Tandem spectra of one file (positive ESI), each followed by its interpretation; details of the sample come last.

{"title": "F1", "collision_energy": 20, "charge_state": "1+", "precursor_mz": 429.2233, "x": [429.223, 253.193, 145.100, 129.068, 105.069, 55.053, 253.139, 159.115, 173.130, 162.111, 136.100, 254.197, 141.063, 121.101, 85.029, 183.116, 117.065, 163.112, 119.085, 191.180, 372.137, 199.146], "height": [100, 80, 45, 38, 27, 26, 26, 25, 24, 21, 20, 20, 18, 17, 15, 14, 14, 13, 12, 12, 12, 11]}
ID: Best ion formula, uncertain: C25H33O6+. (p = 0.87). Observed at 9.3 min.
Peak assignments: 429.223 C25H33O6+ precursor; 253.193 C19H25+; 199.146 C15H19+; 183.116 C14H15+; 173.130 C13H17+; 159.115 C12H15+; 145.100 C11H13+; 129.068 C10H9+; 121.101 C9H13+; 119.085 C9H11+; 105.069 C8H9+; 55.053 C4H7+

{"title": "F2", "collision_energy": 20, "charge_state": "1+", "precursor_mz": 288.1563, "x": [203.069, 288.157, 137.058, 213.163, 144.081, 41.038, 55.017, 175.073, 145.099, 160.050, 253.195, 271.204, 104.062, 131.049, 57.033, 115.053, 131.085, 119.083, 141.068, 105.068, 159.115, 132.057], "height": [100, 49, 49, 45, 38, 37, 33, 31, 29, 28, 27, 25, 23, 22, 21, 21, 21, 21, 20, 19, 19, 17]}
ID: Best ion formula, uncertain: C17H22NO3+. (p = 0.74). Observed at 9.4 min.
Peak assignments: 288.157 C17H22NO3+ precursor; 213.163 C16H21+ loss of CHNO3; 203.069 C12H11O3+ loss of C5H11N; 175.073 C11H11O2+; 160.050 C10H8O2+•; 159.115 C12H15+; 144.081 C10H10N+; 141.068 C11H9+; 137.058 C8H9O2+; 131.085 C10H11+; 131.049 C9H7O+; 115.053 C9H7+; 105.068 C8H9+; 104.062 C8H8+•; 57.033 C3H5O+; 55.017 C3H3O+; 41.038 C3H5+
Chance of each structure for C17H21NO3 [M+H]+: 4-ethyl-7-hydroxy-8-(piperidin-1-ylmethyl)-2H-chromen-2-one, CCc1cc(=O)oc2c(CN3CCCCC3)c(O)ccc12 0.10; something else 0.90

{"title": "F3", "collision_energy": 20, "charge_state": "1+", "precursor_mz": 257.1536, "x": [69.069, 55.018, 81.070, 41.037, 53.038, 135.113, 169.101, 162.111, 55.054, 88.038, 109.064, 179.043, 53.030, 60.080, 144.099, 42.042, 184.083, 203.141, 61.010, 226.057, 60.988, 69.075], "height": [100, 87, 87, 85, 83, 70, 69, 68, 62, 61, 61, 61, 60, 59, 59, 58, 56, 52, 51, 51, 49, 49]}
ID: By mass alone: 109.064 C7H9O+, 81.070 C6H9+, 69.069 C5H9+, 60.080 C3H10N+, 55.054 C4H7+, 55.018 C3H3O+, 53.038 C4H5+. Observed at 9.3 min.

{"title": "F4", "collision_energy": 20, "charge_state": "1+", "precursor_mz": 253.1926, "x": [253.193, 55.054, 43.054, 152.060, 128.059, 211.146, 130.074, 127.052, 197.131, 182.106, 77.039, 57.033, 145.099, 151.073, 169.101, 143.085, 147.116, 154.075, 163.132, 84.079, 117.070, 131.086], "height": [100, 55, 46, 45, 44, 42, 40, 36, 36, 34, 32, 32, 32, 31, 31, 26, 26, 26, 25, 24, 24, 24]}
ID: Composition C19H25+; not identified further. This ion alone may not settle the call. Much of the strong signal is not assigned to this ion. Observed at 9.4 min.

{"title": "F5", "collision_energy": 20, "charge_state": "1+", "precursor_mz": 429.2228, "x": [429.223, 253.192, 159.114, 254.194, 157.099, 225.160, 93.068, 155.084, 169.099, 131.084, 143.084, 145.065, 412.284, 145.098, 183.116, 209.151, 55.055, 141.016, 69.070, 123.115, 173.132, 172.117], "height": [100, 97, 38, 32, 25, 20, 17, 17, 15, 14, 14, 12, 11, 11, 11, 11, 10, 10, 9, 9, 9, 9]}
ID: Best ion formula, uncertain: C25H33O6+. Much of the strong signal is not assigned to this ion. Observed at 9.4 min.

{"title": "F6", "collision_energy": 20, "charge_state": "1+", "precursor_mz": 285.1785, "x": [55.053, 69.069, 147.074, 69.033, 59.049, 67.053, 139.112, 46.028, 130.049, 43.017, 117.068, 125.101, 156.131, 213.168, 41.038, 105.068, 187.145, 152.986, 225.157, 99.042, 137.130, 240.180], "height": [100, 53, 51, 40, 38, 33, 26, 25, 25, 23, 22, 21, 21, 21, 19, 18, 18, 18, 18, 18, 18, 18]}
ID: Best ion formula, uncertain: C14H25N2O4+. Observed at 9.3 min.

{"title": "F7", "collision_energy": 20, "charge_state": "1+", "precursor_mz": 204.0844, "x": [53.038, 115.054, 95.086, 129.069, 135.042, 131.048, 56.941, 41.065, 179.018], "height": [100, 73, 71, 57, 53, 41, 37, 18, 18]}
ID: By mass alone: 129.069 C10H9+, 115.054 C9H7+, 53.038 C4H5+. Observed at 9.4 min.

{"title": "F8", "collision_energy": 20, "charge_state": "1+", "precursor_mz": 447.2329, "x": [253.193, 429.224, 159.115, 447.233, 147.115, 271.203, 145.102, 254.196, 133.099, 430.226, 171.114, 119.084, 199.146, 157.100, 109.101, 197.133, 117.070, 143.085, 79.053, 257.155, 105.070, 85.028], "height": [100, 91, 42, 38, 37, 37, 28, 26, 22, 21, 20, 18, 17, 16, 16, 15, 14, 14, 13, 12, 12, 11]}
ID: Composition C25H35O7+; not identified further. This scan alone may not settle the call. (p = 0.93). Observed at 9.4 min.
Peak assignments: 447.233 C25H35O7+ precursor; 429.224 C25H33O6+ loss of H2O; 253.193 C19H25+; 157.100 C12H13+; 147.115 C11H15+; 143.085 C11H11+; 119.084 C9H11+; 117.070 C9H9+; 109.101 C8H13+; 105.070 C8H9+; 85.028 C4H5O2+; 79.053 C6H7+

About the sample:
Organism or sample type: Homo sapiens
MS platform: Bruker TIMS tof MS
Material: urine
Extract: FASP residue (concentrate)
Sample: chromatography: Reversed phase; Bruker Intensity Solo 1.8 C18-2 (2.1 × 100 mm 1.8 μm 90 Å)
Study: Evaluation of FASP protocol for a mass spectrometry based multiomics analysis of urine sample
Repository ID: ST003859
